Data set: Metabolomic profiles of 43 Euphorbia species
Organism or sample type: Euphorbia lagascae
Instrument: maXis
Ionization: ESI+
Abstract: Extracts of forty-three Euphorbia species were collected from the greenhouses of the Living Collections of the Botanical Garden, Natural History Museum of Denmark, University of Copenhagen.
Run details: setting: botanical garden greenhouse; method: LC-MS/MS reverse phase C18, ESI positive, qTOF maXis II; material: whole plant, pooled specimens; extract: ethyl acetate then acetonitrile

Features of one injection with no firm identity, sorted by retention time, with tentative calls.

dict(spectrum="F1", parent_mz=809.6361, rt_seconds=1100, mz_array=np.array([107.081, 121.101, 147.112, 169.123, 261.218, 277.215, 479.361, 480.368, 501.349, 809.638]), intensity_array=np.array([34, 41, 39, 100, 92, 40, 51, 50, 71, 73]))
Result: Ion formula probably C50H85N2O6+. This ion alone may not settle the call.
Peak assignments: m/z 809.638 precursor | m/z 480.368 C31H48N2O2+• | m/z 479.361 C31H47N2O2+ | m/z 277.215 C18H29O2+ | m/z 261.218 C18H29O+ | m/z 107.081 C3H11N2O2+

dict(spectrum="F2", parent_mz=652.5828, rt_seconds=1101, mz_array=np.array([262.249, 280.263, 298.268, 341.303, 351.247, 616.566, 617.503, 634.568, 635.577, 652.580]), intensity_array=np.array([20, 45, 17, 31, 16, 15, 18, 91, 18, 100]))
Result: Likely formula C40H77NO5 ([M+H]+, ion C40H78NO5+).
Peak assignments: m/z 652.580 precursor | m/z 634.568 C40H76NO4+ loss of H2O | m/z 341.303 C21H41O3+ | m/z 280.263 C18H34NO+

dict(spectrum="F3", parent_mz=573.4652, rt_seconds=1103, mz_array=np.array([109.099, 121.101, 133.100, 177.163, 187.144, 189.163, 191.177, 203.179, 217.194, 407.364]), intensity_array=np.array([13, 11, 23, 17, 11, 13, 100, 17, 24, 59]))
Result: Likely formula C40H60O2 ([M+H]+, ion C40H61O2+). Likely class: Prenol lipids.
Peak assignments: m/z 407.364 C30H47+ loss of C10H14O2 | m/z 217.194 C16H25+ | m/z 191.177 C14H23+ | m/z 189.163 C14H21+ | m/z 177.163 C13H21+

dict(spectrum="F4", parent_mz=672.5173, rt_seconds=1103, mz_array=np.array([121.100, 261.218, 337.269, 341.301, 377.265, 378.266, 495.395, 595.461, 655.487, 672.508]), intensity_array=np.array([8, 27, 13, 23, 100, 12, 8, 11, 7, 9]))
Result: Likely formula C41H66O6 ([M+NH4]+, ion C41H70NO6+).
Peak assignments: m/z 672.508 precursor | m/z 655.487 C41H67O6+ loss of NH3 | m/z 377.265 C23H37O4+ | m/z 341.301 C21H41O3+ | m/z 261.218 C18H29O+

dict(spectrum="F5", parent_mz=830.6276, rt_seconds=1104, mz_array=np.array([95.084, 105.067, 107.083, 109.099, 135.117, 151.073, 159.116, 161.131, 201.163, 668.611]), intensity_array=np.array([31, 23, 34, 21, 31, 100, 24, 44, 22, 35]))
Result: Ion formula probably C53H84NO6+.
Peak assignments: m/z 201.163 C15H21+ | m/z 159.116 C12H15+ | m/z 151.073 C9H11O2+ | m/z 95.084 C7H11+

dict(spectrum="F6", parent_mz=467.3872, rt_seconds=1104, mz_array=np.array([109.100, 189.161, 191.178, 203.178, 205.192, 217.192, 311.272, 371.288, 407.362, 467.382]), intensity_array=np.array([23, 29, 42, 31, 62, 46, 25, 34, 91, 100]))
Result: Ion formula probably C32H51O2+. The call may need more than this one scan.

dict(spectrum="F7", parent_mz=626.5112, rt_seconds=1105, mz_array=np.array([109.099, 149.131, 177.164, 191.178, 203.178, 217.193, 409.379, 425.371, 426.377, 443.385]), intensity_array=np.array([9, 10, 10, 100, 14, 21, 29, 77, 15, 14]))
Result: Ion formula probably C40H68NO4+. Likely class: Prenol lipids.
Peak assignments: m/z 443.385 C30H51O2+ loss of C10H17NO2 | m/z 409.379 C30H49+ | m/z 217.193 C16H25+ | m/z 203.178 C15H23+ | m/z 191.178 C14H23+

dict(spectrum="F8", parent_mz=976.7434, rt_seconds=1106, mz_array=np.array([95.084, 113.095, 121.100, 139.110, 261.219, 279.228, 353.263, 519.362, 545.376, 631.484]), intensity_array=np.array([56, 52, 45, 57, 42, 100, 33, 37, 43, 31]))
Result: By mass alone: 95.084 C7H11+. No formula scored well. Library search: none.

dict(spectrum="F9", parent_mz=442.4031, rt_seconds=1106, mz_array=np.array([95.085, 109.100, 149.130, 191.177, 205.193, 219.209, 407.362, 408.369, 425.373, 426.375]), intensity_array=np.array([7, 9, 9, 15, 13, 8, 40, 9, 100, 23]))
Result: Likely formula C30H48O ([M+NH4]+, ion C30H52NO+). This scan alone may not settle the call.
Peak assignments: m/z 425.373 C30H49O+ loss of NH3 | m/z 219.209 C16H27+ | m/z 205.193 C15H25+ | m/z 191.177 C14H23+ | m/z 109.100 C8H13+ | m/z 95.085 C7H11+

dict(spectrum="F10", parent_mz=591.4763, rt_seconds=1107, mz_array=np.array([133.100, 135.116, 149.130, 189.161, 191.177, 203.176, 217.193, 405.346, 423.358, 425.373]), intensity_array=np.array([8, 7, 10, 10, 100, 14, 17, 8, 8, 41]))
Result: Ion formula probably C40H63O3+. This ion alone may not settle the call.
Peak assignments: m/z 425.373 C30H49O+ loss of C10H14O2 | m/z 423.358 C30H47O+ loss of C10H16O2 | m/z 405.346 C30H45+ loss of C10H18O3 | m/z 217.193 C16H25+ | m/z 191.177 C14H23+

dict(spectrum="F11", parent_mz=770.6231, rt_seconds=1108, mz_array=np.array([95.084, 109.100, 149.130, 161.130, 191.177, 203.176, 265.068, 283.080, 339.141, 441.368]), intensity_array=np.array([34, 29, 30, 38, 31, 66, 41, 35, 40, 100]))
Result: By mass alone: 109.100 C8H13+. No formula scored well. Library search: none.

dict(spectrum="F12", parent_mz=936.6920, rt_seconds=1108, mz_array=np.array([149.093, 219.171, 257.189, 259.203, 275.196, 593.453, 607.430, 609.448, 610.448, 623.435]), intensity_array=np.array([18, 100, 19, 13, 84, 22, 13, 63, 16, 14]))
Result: No formula scored well. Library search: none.

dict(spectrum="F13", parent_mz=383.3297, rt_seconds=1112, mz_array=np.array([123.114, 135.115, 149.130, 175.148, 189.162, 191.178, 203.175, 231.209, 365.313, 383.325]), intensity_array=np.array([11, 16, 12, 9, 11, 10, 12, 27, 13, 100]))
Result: Ion formula probably C27H43O+.

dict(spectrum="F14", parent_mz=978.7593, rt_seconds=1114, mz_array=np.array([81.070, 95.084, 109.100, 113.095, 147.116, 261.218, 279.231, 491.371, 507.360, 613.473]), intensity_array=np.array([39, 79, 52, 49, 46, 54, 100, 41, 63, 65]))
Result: By mass alone: 113.095 C7H13O+, 109.100 C8H13+, 81.070 C6H9+. No formula scored well. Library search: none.

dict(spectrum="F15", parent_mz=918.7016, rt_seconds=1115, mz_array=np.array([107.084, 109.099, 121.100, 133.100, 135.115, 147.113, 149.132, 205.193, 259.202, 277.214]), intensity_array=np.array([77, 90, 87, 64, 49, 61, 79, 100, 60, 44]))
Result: By mass alone: 109.099 C8H13+. No formula scored well. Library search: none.
